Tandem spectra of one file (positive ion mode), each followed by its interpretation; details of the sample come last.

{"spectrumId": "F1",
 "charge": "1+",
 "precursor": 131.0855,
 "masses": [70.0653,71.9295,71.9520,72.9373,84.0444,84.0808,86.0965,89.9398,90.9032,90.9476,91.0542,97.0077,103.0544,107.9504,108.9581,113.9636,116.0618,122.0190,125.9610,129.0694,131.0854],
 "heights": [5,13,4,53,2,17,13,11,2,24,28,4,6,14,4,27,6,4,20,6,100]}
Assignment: Neutral losses: C2H4 to 103.0544. Small ions: 129.0694 C10H9+, 103.0544 C8H7+, 91.0542 C7H7+. Often a marker: 91.0542 (benzyl or tropylium); isomers are possible. No formula scored well. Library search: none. tR 2.8 min.

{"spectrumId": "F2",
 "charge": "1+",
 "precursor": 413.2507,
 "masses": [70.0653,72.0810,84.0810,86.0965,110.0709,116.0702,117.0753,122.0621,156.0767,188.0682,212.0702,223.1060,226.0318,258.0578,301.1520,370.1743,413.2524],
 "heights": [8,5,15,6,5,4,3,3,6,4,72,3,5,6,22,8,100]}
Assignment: Small ions: 156.0767 C6H10N3O2+, 116.0702 C5H10NO2+, 110.0709 C5H8N3+, 86.0965 C5H12N+, 84.0810 C5H10N+, 72.0810 C4H10N+, 70.0653 C4H8N+. Often a marker: 84.0810 (lysine or pipecolate immonium); isomers are possible. No formula scored well. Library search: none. tR 2.8 min.

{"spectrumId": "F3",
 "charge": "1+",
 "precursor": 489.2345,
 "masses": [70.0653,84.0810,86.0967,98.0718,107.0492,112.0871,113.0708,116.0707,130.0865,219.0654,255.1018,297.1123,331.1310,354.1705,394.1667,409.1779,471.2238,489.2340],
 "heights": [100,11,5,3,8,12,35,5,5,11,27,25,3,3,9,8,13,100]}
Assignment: Neutral losses: H2O to 471.2238. Small ions: 130.0865 C6H12NO2+, 113.0708 C5H9N2O+, 107.0492 C7H7O+, 86.0967 C5H12N+, 84.0810 C5H10N+, 70.0653 C4H8N+. Often a marker: 70.0653 (proline immonium); isomers are possible. Candidate ion formulas, none certain: C24H33N4O7+ (score 0.13, explains 88%); C25H29N8O3+ (score 0.09, explains 97%). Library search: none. tR 2.8 min.

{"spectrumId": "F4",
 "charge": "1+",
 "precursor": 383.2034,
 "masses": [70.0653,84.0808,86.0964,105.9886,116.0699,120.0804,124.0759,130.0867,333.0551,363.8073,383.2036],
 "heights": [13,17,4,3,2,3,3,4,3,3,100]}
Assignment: Small ions: 130.0867 C6H12NO2+, 124.0759 C7H10NO+, 120.0804 C8H10N+, 116.0699 C5H10NO2+, 86.0964 C5H12N+, 84.0808 C5H10N+, 70.0653 C4H8N+. Often a marker: 86.0964 (leucine or isoleucine immonium), 84.0808 (lysine or pipecolate immonium), 70.0653 (proline immonium); isomers are possible. No formula scored well. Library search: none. tR 2.8 min.

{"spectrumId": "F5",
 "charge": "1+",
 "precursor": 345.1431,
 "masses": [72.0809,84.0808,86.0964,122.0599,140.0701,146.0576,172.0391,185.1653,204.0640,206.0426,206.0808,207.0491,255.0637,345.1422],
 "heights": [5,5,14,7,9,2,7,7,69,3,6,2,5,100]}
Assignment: Small ions: 122.0599 C7H8NO+, 86.0964 C5H12N+, 84.0808 C5H10N+, 72.0809 C4H10N+. Often a marker: 86.0964 (leucine or isoleucine immonium); isomers are possible. No formula scored well. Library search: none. tR 2.8 min.

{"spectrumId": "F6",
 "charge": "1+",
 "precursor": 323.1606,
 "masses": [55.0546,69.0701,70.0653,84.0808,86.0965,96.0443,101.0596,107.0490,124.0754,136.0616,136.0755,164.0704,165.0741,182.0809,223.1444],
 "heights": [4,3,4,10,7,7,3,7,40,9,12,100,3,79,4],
 "ann": ["","","","C5H10N+","C5H12N+","C5H6NO+","","C7H7O+","C7H10NO+ (C9H13NO4 lost)","","C8H10NO+ (C8H13NO4 lost)","C9H10NO2+ (C7H13NO3 lost)","","C9H12NO3+ (C7H11NO2 lost)",""]}
Assignment: Best ion formula, uncertain: C16H23N2O5+. This spectrum alone may not be enough to confirm it. Estimated probability 0.63. tR 2.8 min.

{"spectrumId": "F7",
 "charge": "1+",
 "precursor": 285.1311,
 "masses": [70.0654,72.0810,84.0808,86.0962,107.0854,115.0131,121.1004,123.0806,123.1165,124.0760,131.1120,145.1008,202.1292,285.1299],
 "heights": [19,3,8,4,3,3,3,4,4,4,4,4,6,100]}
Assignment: Small ions: 145.1008 C11H13+, 124.0760 C7H10NO+, 123.1165 C9H15+, 123.0806 C8H11O+, 121.1004 C9H13+, 107.0854 C8H11+, 86.0962 C5H12N+, 84.0808 C5H10N+, 72.0810 C4H10N+, 70.0654 C4H8N+. Often a marker: 86.0962 (leucine or isoleucine immonium), 84.0808 (lysine or pipecolate immonium), 70.0654 (proline immonium); isomers are possible. No formula scored well. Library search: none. tR 2.9 min.

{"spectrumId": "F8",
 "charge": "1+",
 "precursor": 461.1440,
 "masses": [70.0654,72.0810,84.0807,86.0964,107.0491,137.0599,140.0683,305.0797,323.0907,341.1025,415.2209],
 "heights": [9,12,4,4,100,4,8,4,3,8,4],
 "ann": ["","","","","C7H7O+","","","","","C19H17O6+ (C4H8O4 lost)",""]}
Assignment: Best ion formula, uncertain: C23H25O10+. Estimated probability 0.51. tR 2.9 min.

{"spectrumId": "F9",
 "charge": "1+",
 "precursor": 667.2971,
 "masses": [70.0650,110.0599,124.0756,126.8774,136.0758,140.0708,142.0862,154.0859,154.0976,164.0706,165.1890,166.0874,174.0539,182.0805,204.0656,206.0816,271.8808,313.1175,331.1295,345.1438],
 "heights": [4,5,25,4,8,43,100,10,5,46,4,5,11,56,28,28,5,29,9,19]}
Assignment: Small ions: 154.0859 C8H12NO2+, 142.0862 C7H12NO2+, 140.0708 C7H10NO2+, 136.0758 C8H10NO+, 124.0756 C7H10NO+, 110.0599 C6H8NO+. No formula scored well. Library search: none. tR 2.9 min.

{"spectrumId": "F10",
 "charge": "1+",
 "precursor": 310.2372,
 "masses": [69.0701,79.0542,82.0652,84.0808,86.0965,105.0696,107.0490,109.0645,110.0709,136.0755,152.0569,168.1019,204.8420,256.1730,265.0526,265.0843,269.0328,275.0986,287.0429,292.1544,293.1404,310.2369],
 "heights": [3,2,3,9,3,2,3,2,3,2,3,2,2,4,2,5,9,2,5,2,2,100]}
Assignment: Best ion formula, uncertain: C18H32NO3+. tR 2.9 min.

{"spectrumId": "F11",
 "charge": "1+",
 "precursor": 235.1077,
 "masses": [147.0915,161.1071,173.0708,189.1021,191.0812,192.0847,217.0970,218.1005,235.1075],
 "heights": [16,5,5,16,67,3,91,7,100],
 "ann": ["C9H11N2+ (C3H4O3 lost)","C10H13N2+ (C2H2O3 lost)","C10H9N2O+ (C2H6O2 lost)","C11H13N2O+ (CH2O2 lost)","C10H11N2O2+ (C2H4O lost)","","C12H13N2O2+ (H2O lost)","","C12H15N2O3+ precursor"]}
Assignment: Tentatively 4-(2-hydroxyethyl)-6,7-dimethyl-1H-quinoxaline-2,3-dione, Cc1cc2[nH]c(=O)c(=O)n(CCO)c2cc1C (C12H14N2O3, [M+H]+). Estimated probability 0.56. tR 2.9 min.
Ranked candidates for C12H14N2O3 [M+H]+: 4-(2-hydroxyethyl)-6,7-dimethyl-1H-quinoxaline-2,3-dione, Cc1cc2[nH]c(=O)c(=O)n(CCO)c2cc1C: 0.56; not listed: 0.44

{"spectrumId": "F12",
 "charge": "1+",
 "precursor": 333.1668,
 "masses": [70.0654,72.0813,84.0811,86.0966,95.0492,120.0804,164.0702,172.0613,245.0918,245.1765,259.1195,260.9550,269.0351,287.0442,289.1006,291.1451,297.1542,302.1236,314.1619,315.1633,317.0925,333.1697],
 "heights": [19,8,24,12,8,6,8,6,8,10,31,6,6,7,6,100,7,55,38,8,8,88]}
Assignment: Neutral losses: CH5N to 302.1236. Small ions: 120.0804 C8H10N+, 95.0492 C6H7O+, 86.0966 C5H12N+, 84.0811 C5H10N+, 72.0813 C4H10N+, 70.0654 C4H8N+. Often a marker: 84.0811 (lysine or pipecolate immonium), 70.0654 (proline immonium); isomers are possible. No formula scored well. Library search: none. tR 2.9 min.

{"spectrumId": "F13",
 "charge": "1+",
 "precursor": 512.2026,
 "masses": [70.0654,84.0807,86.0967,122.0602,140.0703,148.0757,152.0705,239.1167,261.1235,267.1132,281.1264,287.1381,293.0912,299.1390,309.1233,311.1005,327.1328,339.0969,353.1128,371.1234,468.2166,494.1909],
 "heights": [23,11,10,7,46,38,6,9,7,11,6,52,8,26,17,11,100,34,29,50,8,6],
 "ann": ["C4H8N+","C5H10N+","C5H12N+","C7H8NO+","C7H10NO2+","C9H10NO+","C8H10NO2+","C15H15N2O+","C14H17N2O3+","C16H15N2O2+","","C16H19N2O3+","C17H13N2O3+","C17H19N2O3+","C18H17N2O3+","C14H17NO7+•","C18H19N2O4+ (C8H11NO4 lost)","C18H15N2O5+ (C8H15NO3 lost)","C19H17N2O5+ (C7H13NO3 lost)","C19H19N2O6+ (C7H11NO2 lost)","","C26H28N3O7+ (H2O lost)"]}
Assignment: Best ion formula, uncertain: C26H30N3O8+. Estimated probability 0.75. tR 2.9 min.

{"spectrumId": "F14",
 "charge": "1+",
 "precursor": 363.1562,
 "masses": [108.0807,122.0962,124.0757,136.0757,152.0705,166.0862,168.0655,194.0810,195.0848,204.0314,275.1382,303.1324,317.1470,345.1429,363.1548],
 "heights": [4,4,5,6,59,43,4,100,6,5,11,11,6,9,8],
 "ann": ["","","C7H10NO+","C8H10NO+","C8H10NO2+","C9H12NO2+ (C9H11NO4 lost)","C8H10NO3+ (C10H13NO3 lost)","C10H12NO3+ (C8H11NO3 lost)","","","C15H19N2O3+ (C3H4O3 lost)","C16H19N2O4+ (C2H4O2 lost)","","C18H21N2O5+ (H2O lost)","C18H23N2O6+ precursor"]}
Assignment: Best ion formula, uncertain: C18H23N2O6+. Estimated probability 0.50. tR 2.9 min.

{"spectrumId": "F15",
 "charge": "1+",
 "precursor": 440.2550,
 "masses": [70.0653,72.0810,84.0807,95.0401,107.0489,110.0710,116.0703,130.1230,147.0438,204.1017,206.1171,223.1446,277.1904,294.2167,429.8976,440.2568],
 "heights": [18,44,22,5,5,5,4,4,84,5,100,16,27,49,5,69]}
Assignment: Small ions: 110.0710 C5H8N3+, 107.0489 C7H7O+, 84.0807 C5H10N+, 72.0810 C4H10N+, 70.0653 C4H8N+. Often a marker: 84.0807 (lysine or pipecolate immonium), 70.0653 (proline immonium); isomers are possible. Candidate ion formulas, none certain: C25H34N3O4+ (score 0.09, explains 94%). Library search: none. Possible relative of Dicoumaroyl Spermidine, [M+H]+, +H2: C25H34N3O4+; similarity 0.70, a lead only. tR 2.9 min.

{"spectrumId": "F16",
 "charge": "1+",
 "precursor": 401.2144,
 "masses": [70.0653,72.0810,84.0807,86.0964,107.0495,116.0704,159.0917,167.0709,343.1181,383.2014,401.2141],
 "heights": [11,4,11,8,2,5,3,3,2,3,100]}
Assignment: Small ions: 167.0709 C9H11O3+, 159.0917 C10H11N2+, 116.0704 C5H10NO2+, 107.0495 C7H7O+, 86.0964 C5H12N+, 84.0807 C5H10N+, 72.0810 C4H10N+, 70.0653 C4H8N+. Often a marker: 159.0917 (tryptophan immonium), 86.0964 (leucine or isoleucine immonium), 84.0807 (lysine or pipecolate immonium); isomers are possible. Candidate ion formulas, none certain: C16H29N6O6+ (score 0.20, explains 86%). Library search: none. tR 2.9 min.

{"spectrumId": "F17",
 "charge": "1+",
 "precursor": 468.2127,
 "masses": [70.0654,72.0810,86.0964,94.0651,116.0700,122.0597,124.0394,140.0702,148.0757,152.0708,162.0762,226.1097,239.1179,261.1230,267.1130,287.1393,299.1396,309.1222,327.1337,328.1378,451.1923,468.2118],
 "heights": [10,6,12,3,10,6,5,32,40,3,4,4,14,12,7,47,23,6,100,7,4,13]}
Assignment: Candidate ion formulas, none certain: C25H30N3O6+ (score 0.67, explains 94%). Top candidate: [M+H]+ of C25H29N3O6. Under C25H30N3O6+: assigned ions: 327.1337 C18H19N2O4+, 309.1222 C18H17N2O3+, 299.1396 C17H19N2O3+, 287.1393 C16H19N2O3+, 267.1130 C16H15N2O2+, 261.1230 C14H17N2O3+, 239.1179 C15H15N2O+, 162.0762 C6H12NO4+, 148.0757 C9H10NO+, 140.0702 C7H10NO2+, 124.0394 C6H6NO2+, 122.0597 C7H8NO+, 116.0700 C5H10NO2+, 86.0964 C5H12N+, 72.0810 C4H10N+, 70.0654 C4H8N+. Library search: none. tR 2.9 min.

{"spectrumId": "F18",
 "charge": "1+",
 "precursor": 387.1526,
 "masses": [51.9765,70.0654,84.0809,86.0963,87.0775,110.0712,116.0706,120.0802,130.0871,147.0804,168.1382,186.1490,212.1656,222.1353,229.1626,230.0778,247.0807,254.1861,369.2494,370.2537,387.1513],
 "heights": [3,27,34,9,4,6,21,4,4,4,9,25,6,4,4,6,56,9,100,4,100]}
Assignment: Small ions: 168.1382 C10H18NO+, 116.0706 C5H10NO2+, 110.0712 C5H8N3+, 86.0963 C5H12N+, 84.0809 C5H10N+, 70.0654 C4H8N+. Often a marker: 84.0809 (lysine or pipecolate immonium), 70.0654 (proline immonium); isomers are possible. No formula scored well. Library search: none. tR 2.9 min.

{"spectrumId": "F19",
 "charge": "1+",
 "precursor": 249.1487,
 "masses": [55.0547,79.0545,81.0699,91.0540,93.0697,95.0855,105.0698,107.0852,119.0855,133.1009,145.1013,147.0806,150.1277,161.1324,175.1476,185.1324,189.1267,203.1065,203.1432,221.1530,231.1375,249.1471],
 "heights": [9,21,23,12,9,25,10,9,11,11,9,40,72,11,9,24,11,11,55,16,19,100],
 "ann": ["C4H7+ (C11H14O3 lost)","C6H7+ (C9H14O3 lost)","C6H9+ (C9H12O3 lost)","C7H7+ (C8H14O3 lost)","C7H9+ (C8H12O3 lost)","C7H11+ (C8H10O3 lost)","C8H9+ (C7H12O3 lost)","C8H11+ (C7H10O3 lost)","C9H11+ (C6H10O3 lost)","C10H13+ (C5H8O3 lost)","C11H13+ (C4H8O3 lost)","C10H11O+ (C5H10O2 lost)","","C12H17+ (C3H4O3 lost)","C13H19+ (C2H2O3 lost)","C14H17+ (CH2O2 + H2O lost)","C13H17O+ (C2H4O2 lost)","C13H15O2+ (C2H6O lost)","C14H19O+ (CH2O2 lost)","C14H21O2+ (CO lost)","C15H19O2+ (H2O lost)","C15H21O3+ precursor"]}
Assignment: Ion formula C15H21O3+; adduct and structure open. Estimated probability 1.00. tR 2.9 min.

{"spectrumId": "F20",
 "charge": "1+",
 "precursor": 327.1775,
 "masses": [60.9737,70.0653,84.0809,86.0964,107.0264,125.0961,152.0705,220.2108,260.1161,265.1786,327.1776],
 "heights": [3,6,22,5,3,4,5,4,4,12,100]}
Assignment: Small ions: 152.0705 C8H10NO2+, 125.0961 C8H13O+, 86.0964 C5H12N+, 84.0809 C5H10N+, 70.0653 C4H8N+. Often a marker: 86.0964 (leucine or isoleucine immonium), 84.0809 (lysine or pipecolate immonium), 70.0653 (proline immonium); isomers are possible. No formula scored well. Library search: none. tR 2.9 min.

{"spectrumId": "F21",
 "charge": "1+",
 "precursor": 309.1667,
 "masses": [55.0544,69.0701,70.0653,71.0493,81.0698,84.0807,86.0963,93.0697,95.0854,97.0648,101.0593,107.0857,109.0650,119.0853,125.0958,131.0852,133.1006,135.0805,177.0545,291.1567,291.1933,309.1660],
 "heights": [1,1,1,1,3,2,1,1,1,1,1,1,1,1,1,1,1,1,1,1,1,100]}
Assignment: Neutral losses: H2O to 291.1567. Small ions: 133.1006 C10H13+, 131.0852 C10H11+, 119.0853 C9H11+, 109.0650 C7H9O+, 107.0857 C8H11+, 97.0648 C6H9O+, 95.0854 C7H11+, 93.0697 C7H9+, 86.0963 C5H12N+, 84.0807 C5H10N+, 81.0698 C6H9+, 71.0493 C4H7O+, 70.0653 C4H8N+, 69.0701 C5H9+, 55.0544 C4H7+. Often a marker: 86.0963 (leucine or isoleucine immonium), 84.0807 (lysine or pipecolate immonium), 70.0653 (proline immonium); isomers are possible. No formula scored well. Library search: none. tR 2.9 min.

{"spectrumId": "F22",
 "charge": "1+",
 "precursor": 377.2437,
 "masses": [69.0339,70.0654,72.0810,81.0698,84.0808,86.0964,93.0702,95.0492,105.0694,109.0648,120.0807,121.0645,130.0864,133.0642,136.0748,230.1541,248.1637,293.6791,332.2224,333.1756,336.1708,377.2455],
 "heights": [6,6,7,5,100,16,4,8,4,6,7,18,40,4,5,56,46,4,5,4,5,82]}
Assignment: Small ions: 130.0864 C6H12NO2+, 121.0645 C8H9O+, 120.0807 C8H10N+, 109.0648 C7H9O+, 95.0492 C6H7O+, 86.0964 C5H12N+, 84.0808 C5H10N+, 81.0698 C6H9+, 72.0810 C4H10N+, 70.0654 C4H8N+, 69.0339 C4H5O+. Often a marker: 86.0964 (leucine or isoleucine immonium), 84.0808 (lysine or pipecolate immonium); isomers are possible. Candidate ion formulas, none certain: C21H33N2O4+ (score 0.43, explains 91%). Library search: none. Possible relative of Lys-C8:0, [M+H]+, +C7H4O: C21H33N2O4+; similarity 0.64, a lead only. tR 2.9 min.

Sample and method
Organism: Mus musculus
Mass spectrometer: Q Exactive
Preparation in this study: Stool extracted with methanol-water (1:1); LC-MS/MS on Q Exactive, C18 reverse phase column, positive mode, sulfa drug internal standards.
Sample: treatment: BBS (control); time: pre sleep deprivation; sleep: ad libitum; method: C18 reverse phase, positive mode, Q Exactive; extract: methanol-water (1:1); latitude and longitude as deposited: 42.06 N, 87.67 W; material: stool; strain: C57BL/6N
Project: ONR Primary - Stool
Repository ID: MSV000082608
